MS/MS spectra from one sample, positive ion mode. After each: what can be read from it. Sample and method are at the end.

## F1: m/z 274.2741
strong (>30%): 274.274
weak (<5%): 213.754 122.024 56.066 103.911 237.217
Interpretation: Tentative composition C16H36NO2+.

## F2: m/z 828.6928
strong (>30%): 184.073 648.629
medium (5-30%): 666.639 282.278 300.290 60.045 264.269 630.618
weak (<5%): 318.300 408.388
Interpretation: Losses from the precursor: C6H10O5 to 666.639, C6H12O6 to 648.629. By mass alone: 60.045 C2H6NO+. Formula: undetermined. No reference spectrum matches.

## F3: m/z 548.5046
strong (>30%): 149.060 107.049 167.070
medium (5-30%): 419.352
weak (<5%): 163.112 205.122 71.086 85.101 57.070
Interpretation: Likely Irganox 1076, CCCCCCCCCCCCCCCCCCOC(=O)CCc1cc(C(C)(C)C)c(O)c(C(C)(C)C)c1 or a close isomer (C35H62O3, [M+NH4]+). Likely class: Fatty Acyls.
Possible structures for C35H62O3 [M+NH4]+ (probability): Irganox 1076, CCCCCCCCCCCCCCCCCCOC(=O)CCc1cc(C(C)(C)C)c(O)c(C(C)(C)C)c1: 82%; not listed: 18%
Assigned peaks: m/z 419.352 C27H47O3+; m/z 167.070 C9H11O3+; m/z 149.060 C9H9O2+; m/z 107.049 C7H7O+

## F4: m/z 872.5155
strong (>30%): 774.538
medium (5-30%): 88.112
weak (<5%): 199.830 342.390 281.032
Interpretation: Losses from the precursor: H3PO4 to 774.538. By mass alone: 88.112 C5H14N+. Formula: undetermined. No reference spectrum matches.

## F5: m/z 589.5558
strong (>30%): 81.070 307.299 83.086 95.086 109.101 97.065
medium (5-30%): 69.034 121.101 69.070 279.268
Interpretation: C39H73O3+; most likely C39H72O3 as [M+H]+. No structure assigned.
Possible structures for C39H72O3 [M+H]+ (probability): CCCCCCCCC=CCCCCCCCC(=O)CCCOC(=O)CCCCCCCC=CCCCCCCCC (in silico): 12%; 19-(hydroxymethyl)octatriaconta-9,29-diene-18,21-dione, CCCCCCCCC=CCCCCCCCC(=O)CC(CO)C(=O)CCCCCCCC=CCCCCCCCC: 7%; CCCCCCCCC=CCCCCCCCC(=O)C(C)(CO)C(=O)CCCCCCCC=CCCCCCCCC: 6%; not listed: 75%
Assigned peaks: m/z 307.299 C21H39O+; m/z 279.268 C19H35O+; m/z 121.101 C9H13+; m/z 109.101 C8H13+; m/z 97.065 C6H9O+; m/z 95.086 C7H11+; m/z 83.086 C6H11+; m/z 81.070 C6H9+; m/z 69.070 C5H9+; m/z 69.034 C4H5O+

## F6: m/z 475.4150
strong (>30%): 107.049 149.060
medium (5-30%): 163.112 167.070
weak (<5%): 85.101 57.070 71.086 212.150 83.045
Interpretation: Likely octadecyl 3-(3-tert-butyl-4-hydroxyphenyl)propanoate, CCCCCCCCCCCCCCCCCCOC(=O)CCc1ccc(O)c(C(C)(C)C)c1 or a close isomer (C31H54O3, [M+H]+). Likely class: Fatty Acyls.
Possible structures for C31H54O3 [M+H]+ (probability): octadecyl 3-(3-tert-butyl-4-hydroxyphenyl)propanoate, CCCCCCCCCCCCCCCCCCOC(=O)CCc1ccc(O)c(C(C)(C)C)c1: 71%; tetradecyl 3-(3,5-ditert-butyl-4-hydroxyphenyl)propanoate, CCCCCCCCCCCCCCOC(=O)CCc1cc(C(C)(C)C)c(O)c(C(C)(C)C)c1: 4%; not listed: 25%
Assigned peaks: m/z 167.070 C9H11O3+; m/z 163.112 C11H15O+; m/z 149.060 C9H9O2+; m/z 107.049 C7H7O+; m/z 85.101 C6H13+

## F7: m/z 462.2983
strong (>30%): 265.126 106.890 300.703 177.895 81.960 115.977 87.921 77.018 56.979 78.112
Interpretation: The ion is C23H45NO6P+. Another ion of the same compound would help confirm this. Some main peaks are unassigned, so the spectrum may be mixed.

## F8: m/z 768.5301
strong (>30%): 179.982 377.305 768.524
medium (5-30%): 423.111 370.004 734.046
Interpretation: Probably PE O-36:2, C41H80NO7P, as [M+K]+. Another ion of the same compound would help confirm this.
Assigned peaks: m/z 768.524 precursor; m/z 377.305 C24H41O3+; m/z 179.982 C2H8KNO4P+

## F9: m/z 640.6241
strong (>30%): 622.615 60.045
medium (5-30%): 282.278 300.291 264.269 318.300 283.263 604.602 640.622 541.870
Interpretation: Probably Cer 40:0;O3, C40H81NO4, as [M+H]+.
Assigned peaks: m/z 640.622 precursor; m/z 622.615 C40H80NO3+; m/z 604.602 C40H78NO2+; m/z 318.300 C18H40NO3+; m/z 300.291 C18H38NO2+; m/z 283.263 C18H35O2+; m/z 282.278 C18H36NO+; m/z 264.269 C18H34N+; m/z 60.045 C2H6NO+

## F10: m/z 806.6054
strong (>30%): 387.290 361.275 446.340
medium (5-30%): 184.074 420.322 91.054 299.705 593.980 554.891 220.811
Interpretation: Tentative composition C47H85NO7P+. Likely class: Glycerophospholipids.
Assigned peaks: m/z 446.340 C24H49NO4P+; m/z 420.322 C22H47NO4P+; m/z 387.290 C25H39O3+; m/z 361.275 C23H37O3+; m/z 184.074 C5H15NO4P+; m/z 91.054 C7H7+

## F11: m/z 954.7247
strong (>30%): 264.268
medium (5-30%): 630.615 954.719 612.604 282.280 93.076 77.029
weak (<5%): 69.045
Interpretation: A weak lead: Hex2Cer 42:2;O2, C54H101NO13, [M+H-H2O]+.
Assigned peaks: m/z 954.719 precursor; m/z 282.280 C18H36NO+; m/z 264.268 C18H34N+

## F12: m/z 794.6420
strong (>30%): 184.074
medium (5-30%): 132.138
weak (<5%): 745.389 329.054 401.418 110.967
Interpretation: A weak lead: PE O-42:3, C47H90NO7P, [M+H-H2O]+.
Assigned peaks: m/z 184.074 C5H15NO4P+; m/z 132.138 C7H18NO+

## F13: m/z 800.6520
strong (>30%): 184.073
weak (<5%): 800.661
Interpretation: Probably PC O-38:2, C46H90NO7P, as [M+H]+.
Assigned peaks: m/z 800.661 precursor; m/z 184.073 C5H15NO4P+

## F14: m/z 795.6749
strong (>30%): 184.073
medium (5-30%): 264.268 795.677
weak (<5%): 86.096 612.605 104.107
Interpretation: A weak lead: SM 42:2;O2, C47H93N2O6P, [M+H-H2O]+. Another ion of the same compound would help confirm this.
Assigned peaks: m/z 795.677 precursor; m/z 264.268 C18H34N+; m/z 184.073 C5H15NO4P+; m/z 86.096 C5H12N+

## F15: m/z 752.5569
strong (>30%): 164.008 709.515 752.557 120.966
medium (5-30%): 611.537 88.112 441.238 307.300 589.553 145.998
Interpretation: C41H80NNaO7P+; most likely C41H80NO7P as [M+Na]+. No structure assigned. Likely class: Glycerophospholipids. This scan alone may not settle the call.
Assigned peaks: m/z 752.557 precursor; m/z 709.515 C39H75NaO7P+; m/z 611.537 C39H72NaO3+; m/z 589.553 C37H74NaO3+; m/z 441.238 C21H39NaO6P+; m/z 307.300 C21H39O+; m/z 164.008 C2H8NNaO4P+; m/z 145.998 C2H6NNaO3P+; m/z 88.112 C5H14N+

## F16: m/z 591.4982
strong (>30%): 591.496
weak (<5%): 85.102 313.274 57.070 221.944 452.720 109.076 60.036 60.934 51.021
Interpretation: The ion is C35H68NaO5+. Another ion of the same compound would help confirm this.

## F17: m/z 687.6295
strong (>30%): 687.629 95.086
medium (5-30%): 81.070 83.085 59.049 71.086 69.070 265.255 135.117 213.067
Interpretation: Tentative composition C45H83O4+.
Assigned peaks: m/z 687.629 precursor; m/z 135.117 C10H15+; m/z 95.086 C7H11+; m/z 83.085 C6H11+; m/z 81.070 C6H9+; m/z 71.086 C5H11+; m/z 69.070 C5H9+; m/z 59.049 C3H7O+

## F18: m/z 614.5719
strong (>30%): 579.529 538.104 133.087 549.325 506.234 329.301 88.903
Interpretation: Tentative composition C37H76NO5+. Some main peaks are unassigned, so the spectrum may be mixed.

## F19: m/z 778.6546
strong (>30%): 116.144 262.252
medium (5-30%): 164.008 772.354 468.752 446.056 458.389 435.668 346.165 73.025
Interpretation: C47H88NO7+; most likely C47H89NO8 as [M+H-H2O]+. No structure assigned.
Assigned peaks: m/z 262.252 C18H32N+; m/z 116.144 C7H18N+

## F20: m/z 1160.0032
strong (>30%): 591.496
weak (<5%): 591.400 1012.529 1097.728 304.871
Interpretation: The ion is C70H136NaO10+. Another ion of the same compound would help confirm this. Some main peaks are unassigned, so the spectrum may be mixed.

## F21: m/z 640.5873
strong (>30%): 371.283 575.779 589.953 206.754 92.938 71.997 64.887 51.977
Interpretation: Tentative composition C39H78NO5+. Some main peaks are unassigned, so the spectrum may be mixed.

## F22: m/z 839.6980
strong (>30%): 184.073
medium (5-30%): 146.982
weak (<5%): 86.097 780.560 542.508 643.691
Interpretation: Probably SM 44:3;O2, C49H95N2O6P, as [M+H]+. This scan alone may not settle the call.
Assigned peaks: m/z 184.073 C5H15NO4P+

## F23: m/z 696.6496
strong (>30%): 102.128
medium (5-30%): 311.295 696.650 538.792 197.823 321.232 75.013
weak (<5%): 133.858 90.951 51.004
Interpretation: Tentative composition C43H86NO5+.
Possible structures for C43H86NO5 [M]+ (probability): 2-hydroxyethyl-methyl-bis(2-octadecanoyloxyethyl)azanium, CCCCCCCCCCCCCCCCCC(=O)OCC[N+](C)(CCO)CCOC(=O)CCCCCCCCCCCCCCCCC: 11%; not listed: 89%
Assigned peaks: m/z 696.650 precursor; m/z 311.295 C20H39O2+; m/z 102.128 C6H16N+

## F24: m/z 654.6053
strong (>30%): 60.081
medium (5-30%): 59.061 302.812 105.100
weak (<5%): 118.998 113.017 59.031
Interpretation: By mass alone: 60.081 C3H10N+, 59.061 C2H7N2+. Formula: undetermined. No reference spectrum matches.

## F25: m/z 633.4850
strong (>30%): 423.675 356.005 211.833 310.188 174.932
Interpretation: The ion is C37H70KO5+. Another ion of the same compound would help confirm this. Some main peaks are unassigned, so the spectrum may be mixed.

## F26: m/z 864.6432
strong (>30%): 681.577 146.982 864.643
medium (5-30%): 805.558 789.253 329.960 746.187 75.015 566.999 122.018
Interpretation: The ion is C48H92NNaO8P+. Another ion of the same compound would help confirm this.

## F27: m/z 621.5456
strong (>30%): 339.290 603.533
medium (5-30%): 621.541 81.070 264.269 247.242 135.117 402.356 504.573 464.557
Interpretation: C39H73O5+; most likely C39H72O5 as [M+H]+. No structure assigned. Likely class: Glycerolipids.
Assigned peaks: m/z 621.541 precursor; m/z 603.533 C39H71O4+; m/z 339.290 C21H39O3+; m/z 247.242 C18H31+; m/z 135.117 C10H15+; m/z 81.070 C6H9+

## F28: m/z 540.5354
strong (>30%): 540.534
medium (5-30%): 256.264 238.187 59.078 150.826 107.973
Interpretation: The ion is C34H70NO3+.

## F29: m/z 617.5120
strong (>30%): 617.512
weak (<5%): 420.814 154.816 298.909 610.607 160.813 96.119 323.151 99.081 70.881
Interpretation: The ion is C37H70NaO5+. Another ion of the same compound would help confirm this.

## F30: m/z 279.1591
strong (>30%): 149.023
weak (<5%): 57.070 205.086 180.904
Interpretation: Tentatively Dibutyl phthalate, CCCCOC(=O)c1ccccc1C(=O)OCCCC or a related isomer (C16H22O4, [M+H]+). Likely class: Benzene and substituted derivatives.
Possible structures for C16H22O4 [M+H]+ (probability): Dibutyl phthalate, CCCCOC(=O)c1ccccc1C(=O)OCCCC: 41%; Octyl hydrogen phthalate, CCCCCCCCOC(=O)c1ccccc1C(=O)O: 12%; Diisobutyl phthalate, CC(C)COC(=O)c1ccccc1C(=O)OCC(C)C: 7%; Butyl isobutyl phthalate, CCCCOC(=O)c1ccccc1C(=O)OCC(C)C: 5%; not listed: 35%
Assigned peaks: m/z 149.023 C8H5O3+

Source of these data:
Organism: Homo sapiens
Instrument: Thermo Q Exactive Orbitrap
Study design: Lipidomics of prostate cancer 22Rv1 cells comparing control with two CRISPR knockouts of THEM6, a gene linked to treatment resistance and lipid homeostasis. Each cell line was extracted in three biological replicates with three technical injections each.
Extract: butanol-methanol 1:1
Strain: 22Rv1
Genotype: THEM6 knockout 1 (CRISPR)
Material: prostate cancer cells
Run details: condition: 22rv1_T6_KO1
Study: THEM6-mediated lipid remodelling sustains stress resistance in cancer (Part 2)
